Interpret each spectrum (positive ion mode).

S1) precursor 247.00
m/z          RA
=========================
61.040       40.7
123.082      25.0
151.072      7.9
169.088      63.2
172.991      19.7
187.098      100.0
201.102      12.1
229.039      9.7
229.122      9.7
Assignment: Reads as inorganic or metal-containing ion. A better scan would help confirm this. Confidence 0.78. It comes off at 5.6 min.

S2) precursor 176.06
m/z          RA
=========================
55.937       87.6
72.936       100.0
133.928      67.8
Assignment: Reads as inorganic or metal-containing ion. A better scan would help confirm this. Confidence 0.78. It comes off at 5.6 min.

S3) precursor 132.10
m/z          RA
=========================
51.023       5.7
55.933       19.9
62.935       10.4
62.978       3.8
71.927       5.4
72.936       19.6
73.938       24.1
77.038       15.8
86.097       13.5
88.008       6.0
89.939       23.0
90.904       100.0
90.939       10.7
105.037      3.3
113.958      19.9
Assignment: No formula scored well. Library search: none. It comes off at 5.6 min.

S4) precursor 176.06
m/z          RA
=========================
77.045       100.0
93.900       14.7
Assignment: Reads as inorganic or metal-containing ion. A better scan would help confirm this. Confidence 0.78. It comes off at 5.7 min.

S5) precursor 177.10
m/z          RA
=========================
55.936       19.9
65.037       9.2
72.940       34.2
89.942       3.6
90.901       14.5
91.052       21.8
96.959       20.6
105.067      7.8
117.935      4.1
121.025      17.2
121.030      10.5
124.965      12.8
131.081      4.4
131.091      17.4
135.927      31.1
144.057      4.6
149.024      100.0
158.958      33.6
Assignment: Reads as inorganic or metal-containing ion. A better scan would help confirm this. Confidence 0.78. It comes off at 5.7 min.

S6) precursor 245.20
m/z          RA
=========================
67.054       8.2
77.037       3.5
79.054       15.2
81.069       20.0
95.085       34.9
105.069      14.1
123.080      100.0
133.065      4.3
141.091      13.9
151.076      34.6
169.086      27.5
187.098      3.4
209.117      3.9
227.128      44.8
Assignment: Reads as inorganic or metal-containing ion. A better scan would help confirm this. Confidence 0.78. It comes off at 5.7 min.

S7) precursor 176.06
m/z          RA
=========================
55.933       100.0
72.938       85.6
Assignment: Reads as inorganic or metal-containing ion. A better scan would help confirm this. Confidence 0.78. It comes off at 5.7 min.

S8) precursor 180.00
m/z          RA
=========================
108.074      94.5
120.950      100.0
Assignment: Reads as inorganic or metal-containing ion. A better scan would help confirm this. Confidence 0.78. It comes off at 5.7 min.

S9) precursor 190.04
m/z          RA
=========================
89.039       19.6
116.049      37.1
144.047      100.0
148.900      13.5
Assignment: Reads as inorganic or metal-containing ion. A better scan would help confirm this. Confidence 0.78. It comes off at 5.7 min.

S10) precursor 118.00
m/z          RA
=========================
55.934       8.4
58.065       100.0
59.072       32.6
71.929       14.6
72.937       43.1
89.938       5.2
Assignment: Reads as inorganic or metal-containing ion. Confidence 0.80. It comes off at 5.8 min.

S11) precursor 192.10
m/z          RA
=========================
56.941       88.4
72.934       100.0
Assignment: Reads as inorganic or metal-containing ion. A better scan would help confirm this. Confidence 0.78. It comes off at 5.8 min.

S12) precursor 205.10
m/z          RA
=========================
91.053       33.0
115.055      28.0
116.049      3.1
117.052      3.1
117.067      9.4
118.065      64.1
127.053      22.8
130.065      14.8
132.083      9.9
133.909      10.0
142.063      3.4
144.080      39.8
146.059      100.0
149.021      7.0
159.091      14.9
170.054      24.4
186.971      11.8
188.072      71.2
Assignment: Fragments with one fitting formula: 115.055 C9H7+. No formula scored well. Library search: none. It comes off at 5.9 min.

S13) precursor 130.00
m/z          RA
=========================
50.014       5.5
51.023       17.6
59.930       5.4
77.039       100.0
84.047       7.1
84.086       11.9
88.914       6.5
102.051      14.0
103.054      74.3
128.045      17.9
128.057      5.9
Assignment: Reads as inorganic or metal-containing ion. A better scan would help confirm this. Confidence 0.78. It comes off at 5.9 min.

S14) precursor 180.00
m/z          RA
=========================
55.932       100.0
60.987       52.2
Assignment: Reads as inorganic or metal-containing ion. A better scan would help confirm this. Confidence 0.78. It comes off at 5.9 min.

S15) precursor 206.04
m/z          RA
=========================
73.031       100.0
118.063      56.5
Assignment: Reads as siloxane background ion. A better scan would help confirm this. Confidence 0.93. It comes off at 5.9 min.

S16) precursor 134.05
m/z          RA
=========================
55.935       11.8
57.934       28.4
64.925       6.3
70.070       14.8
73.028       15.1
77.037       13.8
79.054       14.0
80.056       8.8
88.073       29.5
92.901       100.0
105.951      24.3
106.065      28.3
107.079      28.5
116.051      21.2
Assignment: Reads as inorganic or metal-containing ion. A better scan would help confirm this. Confidence 0.78. It comes off at 5.9 min.

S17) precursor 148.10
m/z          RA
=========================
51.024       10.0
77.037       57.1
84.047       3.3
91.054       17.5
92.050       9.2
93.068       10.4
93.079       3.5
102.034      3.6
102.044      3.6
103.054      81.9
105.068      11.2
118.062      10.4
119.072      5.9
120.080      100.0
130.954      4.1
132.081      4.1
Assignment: Fragments with one fitting formula: 103.054 C8H7+, 92.050 C6H6N+, 91.054 C7H7+. No formula scored well. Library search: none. It comes off at 6.0 min.

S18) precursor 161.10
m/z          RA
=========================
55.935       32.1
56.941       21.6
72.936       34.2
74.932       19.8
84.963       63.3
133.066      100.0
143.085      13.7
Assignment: Reads as inorganic or metal-containing ion. A better scan would help confirm this. Confidence 0.78. It comes off at 6.0 min.

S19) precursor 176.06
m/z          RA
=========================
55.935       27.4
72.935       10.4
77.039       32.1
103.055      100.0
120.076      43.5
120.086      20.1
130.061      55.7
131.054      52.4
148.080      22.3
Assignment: Reads as inorganic or metal-containing ion. A better scan would help confirm this. Confidence 0.78. It comes off at 6.0 min.

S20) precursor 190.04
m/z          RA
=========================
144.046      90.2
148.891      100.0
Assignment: Reads as inorganic or metal-containing ion. A better scan would help confirm this. Confidence 0.78. It comes off at 6.1 min.

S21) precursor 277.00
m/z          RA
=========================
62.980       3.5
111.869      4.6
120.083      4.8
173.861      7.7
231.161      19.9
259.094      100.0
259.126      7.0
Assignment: Reads as inorganic or metal-containing ion. A better scan would help confirm this. Confidence 0.78. It comes off at 6.1 min.

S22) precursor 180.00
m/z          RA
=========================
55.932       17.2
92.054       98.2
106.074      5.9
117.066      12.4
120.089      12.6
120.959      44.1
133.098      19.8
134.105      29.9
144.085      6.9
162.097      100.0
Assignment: Reads as inorganic or metal-containing ion. A better scan would help confirm this. Confidence 0.78. It comes off at 6.1 min.

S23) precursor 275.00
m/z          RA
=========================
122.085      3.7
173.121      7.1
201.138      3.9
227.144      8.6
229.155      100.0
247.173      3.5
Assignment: Reads as inorganic or metal-containing ion. A better scan would help confirm this. Confidence 0.78. It comes off at 6.1 min.

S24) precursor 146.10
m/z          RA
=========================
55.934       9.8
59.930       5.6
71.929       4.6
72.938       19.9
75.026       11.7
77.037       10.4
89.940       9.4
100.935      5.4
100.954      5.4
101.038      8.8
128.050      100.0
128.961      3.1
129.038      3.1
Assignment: Reads as inorganic or metal-containing ion. A better scan would help confirm this. Confidence 0.78. It comes off at 6.1 min.

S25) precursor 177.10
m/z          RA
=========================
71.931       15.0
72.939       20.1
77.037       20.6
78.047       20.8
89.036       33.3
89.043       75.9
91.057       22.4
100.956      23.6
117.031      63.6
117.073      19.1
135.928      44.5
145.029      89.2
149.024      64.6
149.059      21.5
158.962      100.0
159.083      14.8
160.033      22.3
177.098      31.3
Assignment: Reads as inorganic or metal-containing ion. A better scan would help confirm this. Confidence 0.78. It comes off at 6.2 min.

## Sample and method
Organism or sample type: Mus musculus
MS platform: ABI Sciex 5600 TripleTOF
Treatment: none (chow diet)
Material: serum
Genotype: Ahr heterozygous (Ahr+/-)
This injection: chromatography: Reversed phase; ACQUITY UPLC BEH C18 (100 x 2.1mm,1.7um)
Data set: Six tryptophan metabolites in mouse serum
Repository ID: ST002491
